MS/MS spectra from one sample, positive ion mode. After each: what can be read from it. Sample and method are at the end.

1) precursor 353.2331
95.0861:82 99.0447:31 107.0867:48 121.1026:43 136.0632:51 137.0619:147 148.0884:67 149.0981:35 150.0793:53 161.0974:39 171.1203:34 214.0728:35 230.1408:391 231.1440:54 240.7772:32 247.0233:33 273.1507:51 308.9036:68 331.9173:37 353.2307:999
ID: Composition C20H33O5+; not identified further. This scan alone may not settle the call. RT = 198 s

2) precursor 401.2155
86.0970:66 95.0863:30 97.0656:44[C6H9O+] 107.0864:41[C8H11+] 115.0765:39[C6H11O2+] 123.0817:28 135.0814:29 151.0411:32 152.1216:26 172.0785:25 173.0984:33 187.1156:21 193.0537:25 195.1208:22 207.0678:37 214.9177:26 224.9416:25 232.9310:45 329.1937:928 330.1961:182 331.2092:195 339.1995:23 346.3594:23 401.2146:999[C18H34NaO8+ precursor]
ID: Ion formula probably C18H34NaO8+. Estimated probability 0.57. RT = 201 s

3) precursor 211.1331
80.9486:143 81.0709:300[C6H9+ (loss of C6H10O3)] 83.0502:275[C5H7O+ (loss of C7H12O2)] 84.9607:302 88.0768:286 88.9527:999 91.0552:261[C7H7+ (loss of C5H12O3)] 93.0708:384[C7H9+ (loss of C5H10O3)] 95.0503:290[C6H7O+ (loss of C6H12O2)] 95.0867:373[C7H11+ (loss of C5H8O3)] 97.0658:342[C6H9O+ (loss of C6H10O2)] 105.0711:304[C8H9+ (loss of C4H10O3)] 107.0857:437[C8H11+ (loss of C4H8O3)] 109.0661:321[C7H9O+ (loss of C5H10O2)] 109.1023:343[C8H13+ (loss of C4H6O3)] 111.0806:781[C7H11O+ (loss of C5H8O2)] 119.0868:242[C9H11+ (loss of C3H8O3)] 133.0663:334 133.1013:740[C10H13+ (loss of C2H6O3)] 135.0807:525[C9H11O+ (loss of C3H8O2)] 143.9986:260 147.1187:251 147.9900:540 151.1139:624 175.1122:707[C12H15O+ (loss of 2 H2O)] 188.0423:171 193.1254:659 211.1358:242
ID: C12H19O3+; most likely C12H18O3 as [M+H]+. No structure assigned. Estimated probability 0.93. RT = 190 s

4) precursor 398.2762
84.0768:29 84.0816:144 86.0971:67 89.0608:30 94.8607:24 97.0656:68[C6H9O+] 101.0605:63[C5H9O2+] 103.0764:177[C5H11O2+] 109.0660:30 111.0453:48[C6H7O2+] 111.0829:24 115.0756:318[C6H11O2+] 117.0917:58[C6H13O2+] 121.0659:38 124.1133:39 129.0558:62[C6H9O3+] 131.0704:999[C6H11O3+] 132.0748:105 147.0670:123 147.1183:33 175.1350:28 189.0958:34 189.1132:41[C9H17O4+] 309.8242:28 319.1975:34 337.2106:51 364.2704:37
ID: C18H40NO8+; most likely C18H36O8 as [M+NH4]+. No structure assigned. Likely class: Organooxygen compounds. This scan alone may not settle the call. Estimated probability 0.90. RT = 199 s.
Possible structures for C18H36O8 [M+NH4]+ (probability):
CC(O)COC(C)COC(C)COC(C)COC(C)COC(C)C(=O)O (in silico): 13%
CC(O)COC(C)COC(C)COC(C)C(=O)OC(C)COC(C)CO: 4%
not listed: 83%

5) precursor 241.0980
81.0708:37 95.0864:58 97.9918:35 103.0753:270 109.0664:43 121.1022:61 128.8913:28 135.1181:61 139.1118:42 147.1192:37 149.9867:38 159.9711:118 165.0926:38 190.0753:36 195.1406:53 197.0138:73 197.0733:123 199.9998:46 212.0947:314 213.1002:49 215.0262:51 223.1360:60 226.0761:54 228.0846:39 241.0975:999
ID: Fragments with one fitting formula: 135.1181 C10H15+, 121.1022 C9H13+, 95.0864 C7H11+, 81.0708 C6H9+. Candidate ion formulas, none certain: C12H18O3P+ (52% of fragment height). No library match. RT = 195 s

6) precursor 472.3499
87.0443:66[C4H7O2+] 89.0598:999[C4H9O2+] 90.0631:46 117.0912:49[C6H13O2+] 133.0876:39 147.1017:343[C7H15O3+] 148.1067:34 175.1344:11 205.1438:124[C10H21O4+] 263.1891:27 447.3556:38 455.3313:26
ID: C22H50NO9+; most likely C22H46O9 as [M+NH4]+. No structure assigned. Likely class: Organooxygen compounds. Estimated probability 0.77. RT = 200 s.
Possible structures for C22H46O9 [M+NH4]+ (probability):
CC(CO)OCC(C)OCC(C)OCC(C)OCC(C)OCC(C)OCCOCCO (in silico): 14%
not listed: 86%

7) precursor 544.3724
86.0965:34 87.0399:30 87.0450:145[C4H7O2+] 89.0599:999[C4H9O2+] 103.0398:39 115.0767:122[C6H11O2+] 128.8768:37 131.0712:42[C6H11O3+] 133.0860:979[C6H13O3+] 134.0906:48 140.0695:111 177.1143:117 221.1417:59 279.1832:37 281.8375:30 308.2694:33 474.6881:29
ID: C25H54NO11+; most likely C25H50O11 as [M+NH4]+. No structure assigned. Estimated probability 0.81. RT = 197 s

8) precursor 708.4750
87.0442:403[C4H7O2+] 89.0599:999[C4H9O2+] 131.0713:67[C6H11O3+] 133.0859:521[C6H13O3+] 142.1074:46 162.8794:48 170.1921:41 173.0137:45 177.1139:81 220.8370:42 573.6043:50
ID: C32H70NO15+; most likely C32H66O15 as [M+NH4]+. No structure assigned. Likely class: Organooxygen compounds. Estimated probability 0.82. RT = 192 s

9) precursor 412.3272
81.0706:23 86.0973:17 97.0657:28 99.0448:15 99.0811:54[C6H11O+] 101.0969:26 109.0655:17 115.0755:132[C6H11O2+] 117.0911:999[C6H13O2+] 118.0958:67 133.1025:19 135.1027:20 153.0934:17 165.0934:16 175.1331:387[C9H19O3+] 183.1025:15 193.1456:24 201.0546:24 218.0555:214 219.0606:17 219.2460:15 233.1787:98 251.1877:26 301.1470:28 367.2698:348[C18H39O7+ (loss of C2H7N)] 368.2799:74 371.1888:24 371.8925:15
ID: Ion formula probably C20H46NO7+. Estimated probability 0.59. RT = 191 s.
Possible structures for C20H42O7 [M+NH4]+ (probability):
CCOCC(C)OCC(C)OCC(C)OCC(C)OCC(C)OCC(C)O: 32%
CCOC(C)COC(C)COC(C)COC(C)COC(C)COC(C)CO: 15%
not listed: 53%

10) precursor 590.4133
87.0442:144[C4H7O2+] 89.0599:999[C4H9O2+] 90.0641:45 107.0713:12 117.0920:22 131.0717:22 133.0861:552[C6H13O3+] 134.0909:53 140.0691:21 175.0984:20 177.1123:279[C8H17O4+] 178.1184:21 283.1802:57 323.2101:18 447.3560:38
ID: C27H60NO12+; most likely C27H56O12 as [M+NH4]+. No structure assigned. Likely class: Organooxygen compounds. Estimated probability 0.77. RT = 196 s.
Possible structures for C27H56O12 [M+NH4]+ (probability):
CC(CO)OCC(C)OCC(C)OCC(C)OCC(C)OCCOCCOCCOCCOCCOCCO (in silico): 13%
CCC(C)COCCOCCOCCOCCOCCOCCOCCOCCOCCOCCOCCO: 7%
CCCCCOCCOCCOCCOCCOCCOCCOCCOCCOCCOCCOCCO: 3%
not listed: 77%

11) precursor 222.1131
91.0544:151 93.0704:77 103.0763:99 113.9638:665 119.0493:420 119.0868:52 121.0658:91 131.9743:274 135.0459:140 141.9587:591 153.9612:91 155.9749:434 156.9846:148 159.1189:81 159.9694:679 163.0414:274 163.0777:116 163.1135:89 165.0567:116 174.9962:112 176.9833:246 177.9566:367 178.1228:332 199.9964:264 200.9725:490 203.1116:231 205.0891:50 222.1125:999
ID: Composition C12H16NO3+; not identified further. This scan alone may not settle the call. Much of the strong signal is not assigned to this ion. RT = 189 s

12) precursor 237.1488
81.0707:38[C6H9+ (loss of C8H12O3)] 83.0499:29[C5H7O+ (loss of C9H14O2)] 93.0705:60[C7H9+ (loss of C7H12O3)] 95.0862:29[C7H11+ (loss of C7H10O3)] 107.0867:93[C8H11+ (loss of C6H10O3)] 109.0660:67[C7H9O+ (loss of C7H12O2)] 109.1020:36[C8H13+ (loss of C6H8O3)] 119.0867:74[C9H11+ (loss of C5H10O3)] 121.0657:34[C8H9O+ (loss of C6H12O2)] 121.1028:101 123.0816:82[C8H11O+ (loss of C6H10O2)] 133.1025:38[C10H13+ (loss of C4H8O3)] 151.0773:33 153.0921:32[C9H13O2+ (loss of C5H8O)] 159.1172:250[C12H15+ (loss of C2H6O3)] 163.0767:33[C10H11O2+ (loss of C4H10O)] 172.9799:87 173.1349:36 177.0568:36 177.1297:72 181.0885:112 191.1455:30 196.0634:67 201.1308:34 219.1044:36 219.1418:131 221.1561:33 237.1487:999[C14H21O3+ precursor]
ID: C14H21O3+; most likely C14H20O3 as [M+H]+. No structure assigned. Estimated probability 0.85. RT = 198 s

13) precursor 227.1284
79.0546:112[C6H7+ (loss of C6H12O4)] 81.0701:170[C6H9+ (loss of C6H10O4)] 83.0858:85[C6H11+ (loss of C6H8O4)] 84.9598:122 90.9768:143 93.0699:190[C7H9+ (loss of C5H10O4)] 95.0856:300[C7H11+ (loss of C5H8O4)] 105.0711:51[C8H9+ (loss of C4H10O4)] 107.0493:76[C7H7O+ (loss of C5H12O3)] 107.0856:227[C8H11+ (loss of C4H8O4)] 109.1013:102[C8H13+ (loss of C4H6O4)] 119.0859:100[C9H11+ (loss of C3H8O4)] 121.1013:178[C9H13+ (loss of C3H6O4)] 133.1030:52 135.1170:613[C10H15+ (loss of C2H4O4)] 136.1207:84 145.1013:330[C11H13+ (loss of CH6O4)] 146.1064:55 146.9633:51 162.0077:100 163.0048:61 163.1120:983[C11H15O+ (loss of CH2O2 + H2O)] 163.9404:101 164.1156:143 170.0813:80 181.1222:213[C11H17O2+ (loss of CH2O2)] 181.9534:68 227.1281:999[C12H19O4+ precursor]
ID: C12H19O4+; most likely C12H18O4 as [M+H]+. No structure assigned. Estimated probability 0.90. RT = 201 s

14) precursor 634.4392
87.0443:166[C4H7O2+] 89.0598:999[C4H9O2+] 90.0641:69 117.0922:24 131.0716:62[C6H11O3+] 133.0861:775[C6H13O3+] 134.0902:32 140.0696:20 173.9887:12 175.0983:23 177.1125:190[C8H17O4+] 178.1176:19 219.1285:13 221.1404:29 327.2068:16 328.8405:14 447.3530:24
ID: Ion formula probably C29H64NO13+. Estimated probability 0.66. RT = 199 s.
Possible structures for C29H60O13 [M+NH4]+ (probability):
CC(CO)OCC(C)OCC(C)OCC(C)OCC(C)OCCOCCOCCOCCOCCOCCOCCO (in silico): 13%
CCC(C)COCCOCCOCCOCCOCCOCCOCCOCCOCCOCCOCCOCCO: 4%
not listed: 83%

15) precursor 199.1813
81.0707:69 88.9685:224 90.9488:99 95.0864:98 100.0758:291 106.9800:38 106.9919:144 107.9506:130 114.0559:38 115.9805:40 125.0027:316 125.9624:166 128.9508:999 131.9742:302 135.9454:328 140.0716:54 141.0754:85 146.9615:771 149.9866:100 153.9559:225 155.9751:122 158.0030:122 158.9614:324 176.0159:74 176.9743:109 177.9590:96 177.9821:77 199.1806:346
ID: Ion formula probably C11H23N2O+. This spectrum alone may not be enough to confirm it. Much of the strong signal is not assigned to this ion. RT = 192 s

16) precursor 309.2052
81.0708:47[C6H9+] 90.9774:57 93.0705:92[C7H9+] 95.0863:78[C7H11+] 101.0598:999[C5H9O2+] 102.0638:41 105.0709:36 107.0863:56[C8H11+] 109.1024:35 119.0866:44[C9H11+ (loss of C9H18O4)] 121.0294:36 121.1023:56[C9H13+ (loss of C9H16O4)] 123.0814:47[C8H11O+ (loss of C10H18O3)] 139.0762:35 147.1179:40 157.1032:47 161.0976:47 163.1137:37 189.1300:41 231.1403:36 245.1565:44 265.1467:50 273.1890:59 291.1648:60 291.1984:83 292.1035:36 293.1421:35 309.2084:696[C18H29O4+ precursor]
ID: Ion formula probably C18H29O4+. This scan alone may not settle the call. Estimated probability 0.77. RT = 192 s

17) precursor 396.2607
81.0708:18 93.0712:21 97.0659:30 103.0756:138[C5H11O2+] 115.0753:115[C6H11O2+] 117.0924:25 121.1024:26 131.0704:999[C6H11O3+] 132.0750:32 147.1186:22 187.0791:16 189.1136:33 202.1094:16
ID: Ion formula probably C18H38NO8+. Estimated probability 0.65. RT = 200 s

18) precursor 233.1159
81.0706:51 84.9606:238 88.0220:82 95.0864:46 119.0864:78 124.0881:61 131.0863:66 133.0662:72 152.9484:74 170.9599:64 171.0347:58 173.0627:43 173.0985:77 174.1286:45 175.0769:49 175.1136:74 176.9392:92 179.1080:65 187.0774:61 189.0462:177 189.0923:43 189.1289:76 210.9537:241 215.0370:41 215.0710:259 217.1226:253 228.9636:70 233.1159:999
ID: Composition C12H18NaO3+; not identified further. This ion alone may not settle the call. RT = 190 s

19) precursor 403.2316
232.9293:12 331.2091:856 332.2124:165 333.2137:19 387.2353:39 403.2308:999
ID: C18H36NaO8+; most likely C18H36O8 as [M+Na]+. No structure assigned. Estimated probability 0.85. RT = 196 s.
Possible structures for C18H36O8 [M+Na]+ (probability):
CC(O)COC(C)COC(C)COC(C)COC(C)COCCC(=O)O: 30%
CCC(C)COCCOCCOCCOCCOCCOCCC(=O)O: 12%
CC(O)COC(C)COC(C)COC(C)COC(C)COC(C)C(=O)O (in silico): 3%
not listed: 55%

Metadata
Sample origin: Zea mays
Acquired on: Q-Exactive
Preparation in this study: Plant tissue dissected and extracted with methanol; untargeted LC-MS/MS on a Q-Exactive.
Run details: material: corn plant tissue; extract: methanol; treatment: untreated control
Data set: Corn-Bacillus Interaction V
